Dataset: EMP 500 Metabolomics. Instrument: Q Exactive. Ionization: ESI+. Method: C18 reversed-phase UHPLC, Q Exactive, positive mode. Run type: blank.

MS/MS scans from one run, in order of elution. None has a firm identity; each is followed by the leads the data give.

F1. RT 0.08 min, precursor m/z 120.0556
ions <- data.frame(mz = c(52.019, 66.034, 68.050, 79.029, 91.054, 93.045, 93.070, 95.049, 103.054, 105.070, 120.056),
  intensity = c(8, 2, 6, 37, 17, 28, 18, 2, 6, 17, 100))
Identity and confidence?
Composition C6H6N3+; not identified further. A better scan would help confirm this.
Peaks: 120.056 = C6H6N3+ precursor; 93.045 = C5H5N2+ (loss of HCN); 79.029 = C4H3N2+ (loss of C2H3N); 66.034 = C4H4N+ (loss of C2H2N2); 52.019 = C3H2N+ (loss of C3H4N2)

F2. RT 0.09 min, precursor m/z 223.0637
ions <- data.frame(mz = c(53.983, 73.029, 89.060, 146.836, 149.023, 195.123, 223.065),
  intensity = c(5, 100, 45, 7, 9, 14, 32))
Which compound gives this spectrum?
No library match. No formula scored well.

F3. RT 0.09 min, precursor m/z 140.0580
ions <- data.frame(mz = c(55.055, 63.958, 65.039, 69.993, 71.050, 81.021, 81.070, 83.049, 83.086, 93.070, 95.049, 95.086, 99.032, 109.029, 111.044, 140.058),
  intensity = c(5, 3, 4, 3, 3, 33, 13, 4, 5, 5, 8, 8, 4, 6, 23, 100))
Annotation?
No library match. No formula scored well.

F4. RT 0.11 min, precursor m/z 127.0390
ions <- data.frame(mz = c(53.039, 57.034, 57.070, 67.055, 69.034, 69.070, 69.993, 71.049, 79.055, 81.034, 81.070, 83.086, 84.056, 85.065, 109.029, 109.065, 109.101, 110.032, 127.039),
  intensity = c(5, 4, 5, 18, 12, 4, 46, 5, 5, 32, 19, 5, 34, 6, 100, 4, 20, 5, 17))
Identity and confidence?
Tentative composition C6H7O3+.
Peaks: 127.039 = C6H7O3+ precursor; 109.029 = C6H5O2+ (loss of H2O); 81.034 = C5H5O+ (loss of CH2O2); 71.049 = C4H7O+ (loss of C2O2); 69.034 = C4H5O+ (loss of C2H2O2); 57.034 = C3H5O+ (loss of C3H2O2); 53.039 = C4H5+ (loss of C2H2O3)

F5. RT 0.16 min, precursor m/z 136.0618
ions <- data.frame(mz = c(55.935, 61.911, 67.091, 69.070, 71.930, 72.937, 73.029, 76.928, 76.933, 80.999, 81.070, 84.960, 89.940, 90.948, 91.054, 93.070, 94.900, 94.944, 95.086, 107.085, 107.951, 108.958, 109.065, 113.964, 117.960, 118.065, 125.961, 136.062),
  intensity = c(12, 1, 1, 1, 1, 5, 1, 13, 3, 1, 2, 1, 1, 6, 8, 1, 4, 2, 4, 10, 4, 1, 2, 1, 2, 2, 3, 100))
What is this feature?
Tentative composition C5H6N5+. This spectrum alone may not be enough to confirm it.

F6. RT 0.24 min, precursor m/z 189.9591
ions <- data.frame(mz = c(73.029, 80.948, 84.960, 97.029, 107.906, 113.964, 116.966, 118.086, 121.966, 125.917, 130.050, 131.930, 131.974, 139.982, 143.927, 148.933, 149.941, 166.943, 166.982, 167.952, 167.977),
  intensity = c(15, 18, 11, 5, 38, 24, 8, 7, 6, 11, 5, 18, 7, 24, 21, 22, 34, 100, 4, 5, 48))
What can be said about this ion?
Reads as inorganic or metal-containing ion.

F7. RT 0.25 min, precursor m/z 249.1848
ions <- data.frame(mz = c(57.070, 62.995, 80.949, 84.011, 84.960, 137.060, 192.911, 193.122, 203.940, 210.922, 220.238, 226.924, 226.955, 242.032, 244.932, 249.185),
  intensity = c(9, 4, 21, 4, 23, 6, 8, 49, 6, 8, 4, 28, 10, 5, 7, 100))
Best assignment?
[M+H]+ of C16H24O2; best candidate, uncertain: 3',5'-Bis(tert-butyl)-4'-hydroxyacetophenone, CC(=O)c1cc(C(C)(C)C)c(O)c(C(C)(C)C)c1.

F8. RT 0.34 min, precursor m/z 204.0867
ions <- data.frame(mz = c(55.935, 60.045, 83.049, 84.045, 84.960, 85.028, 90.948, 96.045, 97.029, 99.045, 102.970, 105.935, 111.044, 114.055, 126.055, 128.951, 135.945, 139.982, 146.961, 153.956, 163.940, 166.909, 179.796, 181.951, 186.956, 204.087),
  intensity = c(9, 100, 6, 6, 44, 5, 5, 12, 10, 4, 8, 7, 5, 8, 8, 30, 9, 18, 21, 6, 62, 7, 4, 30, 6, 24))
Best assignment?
Composition C8H14NO5+; not identified further. A better scan would help confirm this. Some main peaks are unassigned, so the spectrum may be mixed.

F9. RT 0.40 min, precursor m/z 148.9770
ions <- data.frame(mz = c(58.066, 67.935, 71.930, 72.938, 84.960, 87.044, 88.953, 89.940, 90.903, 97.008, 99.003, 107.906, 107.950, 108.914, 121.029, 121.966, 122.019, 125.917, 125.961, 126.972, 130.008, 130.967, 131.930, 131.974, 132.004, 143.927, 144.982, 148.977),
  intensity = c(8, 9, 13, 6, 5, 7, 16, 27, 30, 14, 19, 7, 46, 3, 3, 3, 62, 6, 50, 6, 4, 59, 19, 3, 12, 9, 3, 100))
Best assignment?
Reads as inorganic or metal-containing ion.

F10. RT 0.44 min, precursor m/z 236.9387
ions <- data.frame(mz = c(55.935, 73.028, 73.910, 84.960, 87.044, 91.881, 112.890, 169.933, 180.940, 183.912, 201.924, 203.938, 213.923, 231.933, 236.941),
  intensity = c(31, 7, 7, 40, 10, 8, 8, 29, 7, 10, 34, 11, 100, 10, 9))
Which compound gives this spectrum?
Reads as inorganic or metal-containing ion.

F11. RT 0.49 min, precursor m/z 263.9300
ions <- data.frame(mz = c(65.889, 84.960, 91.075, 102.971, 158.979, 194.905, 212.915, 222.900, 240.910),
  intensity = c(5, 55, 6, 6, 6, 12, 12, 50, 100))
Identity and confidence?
Reads as inorganic or metal-containing ion.

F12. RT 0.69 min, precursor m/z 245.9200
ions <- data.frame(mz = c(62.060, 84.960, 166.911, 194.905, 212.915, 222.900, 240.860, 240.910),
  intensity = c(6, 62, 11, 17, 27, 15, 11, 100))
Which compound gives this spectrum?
Reads as inorganic or metal-containing ion.

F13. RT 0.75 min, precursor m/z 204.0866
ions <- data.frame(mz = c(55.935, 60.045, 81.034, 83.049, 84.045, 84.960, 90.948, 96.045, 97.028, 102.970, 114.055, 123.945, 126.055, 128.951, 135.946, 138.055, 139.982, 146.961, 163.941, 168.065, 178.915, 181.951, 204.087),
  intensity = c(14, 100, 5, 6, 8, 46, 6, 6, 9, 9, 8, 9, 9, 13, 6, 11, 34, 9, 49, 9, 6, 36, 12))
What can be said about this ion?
Composition C8H14NO5+; not identified further. A better scan would help confirm this. Some main peaks are unassigned, so the spectrum may be mixed.

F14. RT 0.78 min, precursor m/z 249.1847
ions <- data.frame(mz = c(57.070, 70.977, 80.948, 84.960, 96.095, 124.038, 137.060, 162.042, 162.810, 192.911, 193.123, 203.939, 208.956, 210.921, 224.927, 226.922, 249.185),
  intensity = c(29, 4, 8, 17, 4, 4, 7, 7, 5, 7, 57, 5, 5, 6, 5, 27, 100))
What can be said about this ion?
[M+H]+ of C16H24O2; best candidate, uncertain: 3',5'-Bis(tert-butyl)-4'-hydroxyacetophenone, CC(=O)c1cc(C(C)(C)C)c(O)c(C(C)(C)C)c1.
Structure candidates for C16H24O2 [M+H]+, most likely first: 54% 3',5'-Bis(tert-butyl)-4'-hydroxyacetophenone, CC(=O)c1cc(C(C)(C)C)c(O)c(C(C)(C)C)c1; 7% 2,2,4,5-tetramethyl-8-propyl-3,4-dihydrochromen-7-ol, CCCc1c(O)cc(C)c2c1OC(C)(C)CC2C; 39% not listed
Peaks: 249.185 = C16H25O2+ precursor; 193.123 = C12H17O2+ (loss of C4H8); 137.060 = C8H9O2+; 57.070 = C4H9+

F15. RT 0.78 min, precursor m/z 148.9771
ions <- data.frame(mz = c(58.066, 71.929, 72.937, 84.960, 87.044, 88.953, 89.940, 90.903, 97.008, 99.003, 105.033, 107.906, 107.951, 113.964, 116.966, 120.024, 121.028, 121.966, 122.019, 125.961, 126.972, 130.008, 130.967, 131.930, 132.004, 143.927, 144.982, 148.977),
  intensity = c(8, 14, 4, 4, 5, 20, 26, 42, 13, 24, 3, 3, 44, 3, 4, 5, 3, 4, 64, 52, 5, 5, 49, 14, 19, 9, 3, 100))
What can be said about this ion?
Reads as inorganic or metal-containing ion.

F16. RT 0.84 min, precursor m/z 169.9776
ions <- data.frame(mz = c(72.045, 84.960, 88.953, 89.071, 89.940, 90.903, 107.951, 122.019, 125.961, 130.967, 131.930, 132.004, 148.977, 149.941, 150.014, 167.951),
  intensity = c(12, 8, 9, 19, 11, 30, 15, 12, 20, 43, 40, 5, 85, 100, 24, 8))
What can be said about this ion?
Reads as inorganic or metal-containing ion.

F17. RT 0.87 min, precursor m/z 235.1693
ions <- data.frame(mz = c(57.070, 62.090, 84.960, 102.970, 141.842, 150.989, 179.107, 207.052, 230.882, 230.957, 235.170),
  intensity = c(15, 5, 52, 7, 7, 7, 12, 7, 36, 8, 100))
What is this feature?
Tentative composition C15H23O2+.

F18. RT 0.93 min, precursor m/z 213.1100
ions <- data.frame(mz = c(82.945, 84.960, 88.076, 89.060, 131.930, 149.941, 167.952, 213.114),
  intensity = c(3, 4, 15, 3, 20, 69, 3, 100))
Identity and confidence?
Reads as inorganic or metal-containing ion.

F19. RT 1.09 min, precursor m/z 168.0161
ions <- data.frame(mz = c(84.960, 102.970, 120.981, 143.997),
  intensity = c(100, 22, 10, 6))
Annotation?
Reads as inorganic or metal-containing ion.
